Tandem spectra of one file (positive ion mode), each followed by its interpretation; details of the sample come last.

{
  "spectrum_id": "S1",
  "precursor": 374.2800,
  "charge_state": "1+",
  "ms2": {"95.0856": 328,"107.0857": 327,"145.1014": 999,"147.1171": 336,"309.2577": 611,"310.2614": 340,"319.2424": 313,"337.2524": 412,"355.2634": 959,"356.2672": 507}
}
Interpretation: By mass alone: 147.1171 C11H15+, 145.1014 C11H13+, 107.0857 C8H11+, 95.0856 C7H11+. No formula scored well. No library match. Retention time: 5.5 min.

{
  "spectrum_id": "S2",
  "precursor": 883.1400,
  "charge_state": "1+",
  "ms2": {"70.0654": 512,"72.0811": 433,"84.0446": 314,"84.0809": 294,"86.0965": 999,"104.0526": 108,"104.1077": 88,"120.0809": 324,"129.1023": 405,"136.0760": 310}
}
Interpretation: By mass alone: 136.0760 C8H10NO+, 120.0809 C8H10N+, 104.1077 C5H14NO+, 86.0965 C5H12N+, 84.0809 C5H10N+, 84.0446 C4H6NO+, 72.0811 C4H10N+, 70.0654 C4H8N+. Possible markers: 136.0760 (tyrosine immonium), 120.0809 (phenylalanine immonium), 86.0965 (leucine or isoleucine immonium). No formula scored well. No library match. Retention time: 5.6 min.

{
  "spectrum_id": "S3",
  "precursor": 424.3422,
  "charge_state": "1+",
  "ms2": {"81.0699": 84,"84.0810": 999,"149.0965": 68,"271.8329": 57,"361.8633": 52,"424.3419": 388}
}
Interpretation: Best ion formula, uncertain: C25H46NO4+. (p = 0.71). Retention time: 5.7 min.
Peak formulas, by exact mass: m/z 424.3419 precursor | m/z 149.0965 C10H13O+ | m/z 84.0810 C5H10N+ | m/z 81.0699 C6H9+

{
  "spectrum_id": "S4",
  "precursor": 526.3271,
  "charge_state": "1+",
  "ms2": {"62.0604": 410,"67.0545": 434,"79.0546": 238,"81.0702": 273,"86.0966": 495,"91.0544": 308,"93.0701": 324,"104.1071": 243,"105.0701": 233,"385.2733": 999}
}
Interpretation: By mass alone: 105.0701 C8H9+, 104.1071 C5H14NO+, 93.0701 C7H9+, 91.0544 C7H7+, 86.0966 C5H12N+, 81.0702 C6H9+, 79.0546 C6H7+, 67.0545 C5H7+, 62.0604 C2H8NO+. Possible markers: 104.1071 (choline), 91.0544 (benzyl or tropylium). No formula scored well. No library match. Retention time: 6.0 min.

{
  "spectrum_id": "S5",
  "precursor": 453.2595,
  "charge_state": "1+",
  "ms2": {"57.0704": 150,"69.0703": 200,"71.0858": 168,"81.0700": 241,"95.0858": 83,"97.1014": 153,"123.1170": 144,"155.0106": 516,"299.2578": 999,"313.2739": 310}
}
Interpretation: Best ion formula, uncertain: C21H42O8P+. Class: Glycerophospholipids. This scan alone may not settle the call. (p = 0.69). Retention time: 6.1 min.
Peak formulas, by exact mass: m/z 313.2739 C19H37O3+ | m/z 299.2578 C18H35O3+ | m/z 155.0106 C3H8O5P+ | m/z 123.1170 C9H15+ | m/z 97.1014 C7H13+ | m/z 95.0858 C7H11+ | m/z 81.0700 C6H9+ | m/z 71.0858 C5H11+ | m/z 69.0703 C5H9+ | m/z 57.0704 C4H9+

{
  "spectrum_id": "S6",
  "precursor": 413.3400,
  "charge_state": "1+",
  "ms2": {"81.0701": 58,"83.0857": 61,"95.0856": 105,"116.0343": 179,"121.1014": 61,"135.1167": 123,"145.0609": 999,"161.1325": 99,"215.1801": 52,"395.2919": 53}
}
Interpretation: By mass alone: 161.1325 C12H17+, 145.0609 C5H9N2O3+, 135.1167 C10H15+, 121.1014 C9H13+, 116.0343 C4H6NO3+, 95.0856 C7H11+, 83.0857 C6H11+, 81.0701 C6H9+. No formula scored well. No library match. Retention time: 6.3 min.

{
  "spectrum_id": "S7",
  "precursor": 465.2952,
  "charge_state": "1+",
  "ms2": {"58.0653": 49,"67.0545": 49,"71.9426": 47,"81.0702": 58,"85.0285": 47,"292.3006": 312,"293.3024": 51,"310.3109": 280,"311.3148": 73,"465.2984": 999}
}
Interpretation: Tentative formulas, best first: C25H41N2O6+ 0.53. If C25H41N2O6+: main product ions: 292.3006 C20H38N+, 85.0285 C4H5O2+, 81.0702 C6H9+, 67.0545 C5H7+, 58.0653 C3H8N+. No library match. Retention time: 6.7 min.

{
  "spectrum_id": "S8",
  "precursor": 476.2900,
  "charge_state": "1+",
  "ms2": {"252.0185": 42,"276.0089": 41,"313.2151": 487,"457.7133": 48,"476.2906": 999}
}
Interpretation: Best ion formula, uncertain: C29H38N3O3+. (p = 0.55). Retention time: 7.8 min.
Peak formulas, by exact mass: m/z 476.2906 precursor | m/z 313.2151 C19H27N3O+•
Possible structures for C29H37N3O3 [M+H]+ (probability): 0.31 CCC1CN2CCc3cc(OC)c(OC)cc3C2CC1CC1NCCc2c1[nH]c1ccc(O)cc21 | 0.69 none of these

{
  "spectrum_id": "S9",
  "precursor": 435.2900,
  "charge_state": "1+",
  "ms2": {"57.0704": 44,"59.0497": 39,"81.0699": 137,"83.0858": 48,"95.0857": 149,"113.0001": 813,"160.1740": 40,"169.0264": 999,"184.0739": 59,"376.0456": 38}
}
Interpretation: By mass alone: 95.0857 C7H11+, 81.0699 C6H9+. No formula scored well. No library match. Retention time: 9.0 min.

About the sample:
Organism or sample type: Mus musculus
Instrument: Q Exactive
Extract: methanol-water (1:1)
Method: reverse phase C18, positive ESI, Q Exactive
Material: caecum
Data set: ABX 3D Mouse Plates 1-16
Tags: 3DMouse
Accession: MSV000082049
